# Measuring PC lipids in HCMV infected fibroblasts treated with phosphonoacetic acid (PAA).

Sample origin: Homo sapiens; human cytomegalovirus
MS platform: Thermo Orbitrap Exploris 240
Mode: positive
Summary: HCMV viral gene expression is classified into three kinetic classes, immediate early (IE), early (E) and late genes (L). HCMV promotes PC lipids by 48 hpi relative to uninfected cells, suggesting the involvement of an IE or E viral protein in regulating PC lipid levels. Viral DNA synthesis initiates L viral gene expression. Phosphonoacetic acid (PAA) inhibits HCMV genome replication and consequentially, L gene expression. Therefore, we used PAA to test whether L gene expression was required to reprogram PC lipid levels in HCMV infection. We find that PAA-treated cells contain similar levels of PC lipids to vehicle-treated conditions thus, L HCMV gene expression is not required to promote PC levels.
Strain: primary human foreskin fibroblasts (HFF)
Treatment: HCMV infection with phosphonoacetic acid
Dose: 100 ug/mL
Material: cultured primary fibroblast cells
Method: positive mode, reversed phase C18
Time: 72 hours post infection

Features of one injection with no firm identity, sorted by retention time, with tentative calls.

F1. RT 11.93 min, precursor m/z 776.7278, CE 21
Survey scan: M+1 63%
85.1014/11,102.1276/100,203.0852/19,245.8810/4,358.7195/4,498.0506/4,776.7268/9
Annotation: No confident match or formula.

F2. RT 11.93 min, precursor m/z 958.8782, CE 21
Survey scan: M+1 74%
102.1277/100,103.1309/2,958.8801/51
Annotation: Best ion formula, uncertain: C61H116NO6+. A better scan would help confirm this.

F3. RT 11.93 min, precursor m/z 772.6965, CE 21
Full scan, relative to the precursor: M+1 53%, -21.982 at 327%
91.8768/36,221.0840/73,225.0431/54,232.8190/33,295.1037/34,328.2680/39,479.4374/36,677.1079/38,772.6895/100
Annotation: Best ion formula, uncertain: C51H91NNaO2+. This ion alone may not settle the call. Much of the strong signal is not assigned to this ion.

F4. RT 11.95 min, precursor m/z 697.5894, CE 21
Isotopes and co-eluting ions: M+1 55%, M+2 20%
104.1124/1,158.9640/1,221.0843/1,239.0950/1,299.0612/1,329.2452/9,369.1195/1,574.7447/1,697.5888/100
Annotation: Probably CE 20:3, C47H78O2, as [M+Na]+. This ion alone may not settle the call.
Assigned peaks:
- 329.2452 C20H34NaO2+
- 697.5888 C47H78NaO2+ (precursor)

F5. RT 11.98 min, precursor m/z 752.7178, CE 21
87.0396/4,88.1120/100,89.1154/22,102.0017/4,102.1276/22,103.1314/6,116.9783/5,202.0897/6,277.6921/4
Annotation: Unknown. The spectrum may be mixed.

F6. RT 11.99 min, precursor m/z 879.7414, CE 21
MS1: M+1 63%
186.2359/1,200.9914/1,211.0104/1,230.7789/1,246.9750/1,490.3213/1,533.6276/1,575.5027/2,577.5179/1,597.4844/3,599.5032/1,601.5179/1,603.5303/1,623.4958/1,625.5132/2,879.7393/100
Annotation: Composition C55H100NaO6+; not identified further. This ion alone may not settle the call.

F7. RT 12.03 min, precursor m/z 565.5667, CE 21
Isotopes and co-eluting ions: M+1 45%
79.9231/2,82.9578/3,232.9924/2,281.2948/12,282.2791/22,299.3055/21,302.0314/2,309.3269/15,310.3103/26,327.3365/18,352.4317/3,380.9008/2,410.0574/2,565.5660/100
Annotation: Likely N-[2-(hexadecanoylamino)ethyl]octadecanamide, CCCCCCCCCCCCCCCCCC(=O)NCCNC(=O)CCCCCCCCCCCCCCC or a close isomer (C36H72N2O2, [M+H]+).
Assigned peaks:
- 281.2948 C18H37N2+
- 282.2791 C18H36NO+
- 299.3055 C18H39N2O+
- 309.3269 C20H41N2+
- 310.3103 C20H40NO+
- 327.3365 C20H43N2O+
- 565.5660 C36H73N2O2+ (precursor)
Possible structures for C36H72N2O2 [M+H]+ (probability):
- N-[2-(hexadecanoylamino)ethyl]octadecanamide, CCCCCCCCCCCCCCCCCC(=O)NCCNC(=O)CCCCCCCCCCCCCCC: 72%
- something else: 28%

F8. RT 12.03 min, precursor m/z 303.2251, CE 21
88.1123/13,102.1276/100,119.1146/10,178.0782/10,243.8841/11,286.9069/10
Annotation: Unassigned.

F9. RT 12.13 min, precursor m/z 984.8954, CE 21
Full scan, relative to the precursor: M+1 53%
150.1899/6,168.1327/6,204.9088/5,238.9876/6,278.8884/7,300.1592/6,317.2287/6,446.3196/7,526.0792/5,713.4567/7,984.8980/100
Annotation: Best ion formula, uncertain: C63H118NO6+. A better scan would help confirm this.

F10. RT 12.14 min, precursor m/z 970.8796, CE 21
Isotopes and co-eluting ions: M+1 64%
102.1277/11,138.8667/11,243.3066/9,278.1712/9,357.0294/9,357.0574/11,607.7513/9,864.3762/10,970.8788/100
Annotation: Best ion formula, uncertain: C62H116NO6+.

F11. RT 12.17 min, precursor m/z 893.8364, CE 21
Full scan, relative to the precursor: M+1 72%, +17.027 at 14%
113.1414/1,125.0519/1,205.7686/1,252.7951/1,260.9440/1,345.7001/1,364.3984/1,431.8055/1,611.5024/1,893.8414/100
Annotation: Best ion formula, uncertain: C56H110NO6+. The selected precursor is its M+1 isotope peak.

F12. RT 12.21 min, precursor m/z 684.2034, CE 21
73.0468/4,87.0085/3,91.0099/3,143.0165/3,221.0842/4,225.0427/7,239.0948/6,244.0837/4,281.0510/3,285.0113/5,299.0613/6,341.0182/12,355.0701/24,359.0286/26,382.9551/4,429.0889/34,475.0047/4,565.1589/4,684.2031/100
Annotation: Likely siloxane background ion. The spectrum may be mixed.

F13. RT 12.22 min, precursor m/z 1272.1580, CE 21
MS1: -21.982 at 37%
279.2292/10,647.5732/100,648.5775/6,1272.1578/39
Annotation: Best ion formula, uncertain: C86H152NaO4+. Much of the strong signal is not assigned to this ion.

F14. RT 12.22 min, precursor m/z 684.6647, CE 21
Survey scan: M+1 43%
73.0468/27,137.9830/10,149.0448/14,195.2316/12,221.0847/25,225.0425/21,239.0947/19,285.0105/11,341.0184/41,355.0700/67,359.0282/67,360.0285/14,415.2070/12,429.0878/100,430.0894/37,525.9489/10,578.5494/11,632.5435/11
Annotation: Likely siloxane background ion.

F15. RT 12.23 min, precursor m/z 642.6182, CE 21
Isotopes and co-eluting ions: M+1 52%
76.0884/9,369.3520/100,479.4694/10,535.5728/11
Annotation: Tentatively Cholesteryl palmitate, CCCCCCCCCCCCCCCC(=O)OC1CCC2(C)C(=CCC3C2CCC2(C)C(C(C)CCCC(C)C)CCC32)C1 or a related isomer (C43H76O2, [M+NH4]+). Likely class: Steroids and steroid derivatives.
Assigned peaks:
- 369.3520 C27H45+
Possible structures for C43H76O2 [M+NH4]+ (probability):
- Cholesteryl palmitate, CCCCCCCCCCCCCCCC(=O)OC1CCC2(C)C(=CCC3C2CCC2(C)C(C(C)CCCC(C)C)CCC32)C1: 60%
- CCCCCCC=CCCCCCCCC(=O)OC1CCC2(C)C(CCC3C2CCC2(C)C(C(C)CCCC(C)C)CCC32)C1: 5%
- CCCCCCCCCCCCCCCC(=O)OC1CCC2(C)C(=CCC3C2CCC2(C)C(CCCCCCCC)CCC32)C1: 3%
- something else: 32%

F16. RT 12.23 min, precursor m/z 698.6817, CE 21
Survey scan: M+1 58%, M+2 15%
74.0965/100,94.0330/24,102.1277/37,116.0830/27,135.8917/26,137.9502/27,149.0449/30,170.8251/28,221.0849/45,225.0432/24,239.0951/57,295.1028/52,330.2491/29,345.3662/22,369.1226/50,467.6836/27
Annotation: Unknown.

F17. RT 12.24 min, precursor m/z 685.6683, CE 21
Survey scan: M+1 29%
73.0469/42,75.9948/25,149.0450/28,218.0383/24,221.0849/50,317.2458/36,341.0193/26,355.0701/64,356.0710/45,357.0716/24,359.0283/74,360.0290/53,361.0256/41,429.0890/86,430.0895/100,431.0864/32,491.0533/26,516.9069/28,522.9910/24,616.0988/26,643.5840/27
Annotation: Likely siloxane background ion. A better scan would help confirm this.

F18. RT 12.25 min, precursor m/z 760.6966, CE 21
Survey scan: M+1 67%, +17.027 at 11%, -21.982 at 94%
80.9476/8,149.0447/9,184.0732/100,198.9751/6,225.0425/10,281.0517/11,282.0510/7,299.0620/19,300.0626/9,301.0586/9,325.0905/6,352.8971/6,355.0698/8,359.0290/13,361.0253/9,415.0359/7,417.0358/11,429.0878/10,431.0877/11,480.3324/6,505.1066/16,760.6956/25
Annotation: No annotation.

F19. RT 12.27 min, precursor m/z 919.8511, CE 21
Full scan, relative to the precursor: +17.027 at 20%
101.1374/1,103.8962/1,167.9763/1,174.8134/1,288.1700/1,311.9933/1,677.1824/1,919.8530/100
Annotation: Best ion formula, uncertain: C58H112NO6+. The selected precursor is its M+1 isotope peak.

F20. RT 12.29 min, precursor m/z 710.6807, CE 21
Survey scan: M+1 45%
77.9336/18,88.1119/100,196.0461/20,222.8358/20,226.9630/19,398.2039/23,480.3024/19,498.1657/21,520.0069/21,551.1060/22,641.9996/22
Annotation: Ranked ion formulas (unconfirmed): C48H88NO2+ (score 0.14, explains 18%).

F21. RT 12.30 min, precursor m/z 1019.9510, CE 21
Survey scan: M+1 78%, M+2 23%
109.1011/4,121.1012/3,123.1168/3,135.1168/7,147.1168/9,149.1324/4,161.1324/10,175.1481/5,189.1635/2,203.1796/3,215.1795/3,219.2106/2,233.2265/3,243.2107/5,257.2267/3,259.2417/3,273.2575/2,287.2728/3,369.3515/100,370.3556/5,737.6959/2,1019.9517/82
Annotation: No confident match or formula.

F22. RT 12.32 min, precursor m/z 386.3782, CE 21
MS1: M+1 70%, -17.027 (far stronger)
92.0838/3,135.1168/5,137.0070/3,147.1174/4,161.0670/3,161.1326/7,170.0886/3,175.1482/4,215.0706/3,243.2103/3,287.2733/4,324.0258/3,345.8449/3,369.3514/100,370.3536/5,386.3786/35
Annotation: Neutral losses: NH3 to 369.3514.
